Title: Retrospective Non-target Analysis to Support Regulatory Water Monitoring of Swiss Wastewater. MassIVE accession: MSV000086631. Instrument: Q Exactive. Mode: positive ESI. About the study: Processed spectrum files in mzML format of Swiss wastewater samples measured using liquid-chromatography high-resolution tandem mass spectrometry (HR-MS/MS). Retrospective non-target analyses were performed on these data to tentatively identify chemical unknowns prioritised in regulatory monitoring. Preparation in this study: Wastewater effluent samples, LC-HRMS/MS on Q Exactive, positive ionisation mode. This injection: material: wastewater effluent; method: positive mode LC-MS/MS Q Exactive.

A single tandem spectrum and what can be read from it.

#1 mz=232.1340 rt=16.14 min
strong (>30%): 232.134 [C14H18NO2+ (precursor)] 204.103 [C12H14NO2+] 203.095 [C12H13NO2+•] 140.116 122.105
medium (5-30%): 218.148 188.072 [C11H10NO2+] 174.128 [C12H16N+] 150.100 139.112 [C9H15O+] 121.101 [C9H13+] 112.121 108.089 98.105 94.073 82.073 81.070 [C6H9+] 70.073 69.070 [C5H9+]
weak (<5%): 132.090 98.069 97.101 [C7H13+]
Interpretation: Tentatively 7-Diethylamino-4-methylcoumarin, CCN(CC)c1ccc2c(C)cc(=O)oc2c1 (C14H17NO2, [M+H]+). Likely class: Coumarins and derivatives. Estimated probability 0.62.
Structure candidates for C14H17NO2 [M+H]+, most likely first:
  7-Diethylamino-4-methylcoumarin, CCN(CC)c1ccc2c(C)cc(=O)oc2c1: 0.62
  not listed: 0.38
